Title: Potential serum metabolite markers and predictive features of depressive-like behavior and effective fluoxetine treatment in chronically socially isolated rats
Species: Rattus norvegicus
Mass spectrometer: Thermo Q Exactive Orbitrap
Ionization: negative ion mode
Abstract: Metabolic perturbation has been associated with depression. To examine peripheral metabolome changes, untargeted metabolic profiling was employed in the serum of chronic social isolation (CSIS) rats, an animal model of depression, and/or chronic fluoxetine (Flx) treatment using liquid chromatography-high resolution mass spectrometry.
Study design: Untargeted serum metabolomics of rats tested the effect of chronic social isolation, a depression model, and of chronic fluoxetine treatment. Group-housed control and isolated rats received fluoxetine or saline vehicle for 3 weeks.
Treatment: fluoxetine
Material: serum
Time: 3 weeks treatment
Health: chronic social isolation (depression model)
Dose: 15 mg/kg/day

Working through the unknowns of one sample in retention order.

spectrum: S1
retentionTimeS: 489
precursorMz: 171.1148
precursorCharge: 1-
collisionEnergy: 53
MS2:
78.0640 = 16%
99.8589 = 16%
153.1044 = 100% <C8H13N2O- loss of H2O>
171.1149 = 66% <precursor>
Result: Ion formula probably C8H15N2O2-.

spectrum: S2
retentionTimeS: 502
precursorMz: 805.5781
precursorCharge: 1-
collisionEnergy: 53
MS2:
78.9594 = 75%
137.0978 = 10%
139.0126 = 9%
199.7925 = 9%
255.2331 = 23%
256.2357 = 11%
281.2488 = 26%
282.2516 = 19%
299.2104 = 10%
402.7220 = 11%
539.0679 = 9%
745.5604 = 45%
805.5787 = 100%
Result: Neutral losses: C2H4O2 to 745.5604.

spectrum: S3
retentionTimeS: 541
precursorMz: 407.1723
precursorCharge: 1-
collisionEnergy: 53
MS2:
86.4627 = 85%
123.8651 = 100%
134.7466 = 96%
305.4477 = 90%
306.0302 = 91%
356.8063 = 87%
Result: Ion formula probably C22H23N4O4-. A better scan would help confirm this. Much of the strong signal is not assigned to this ion.
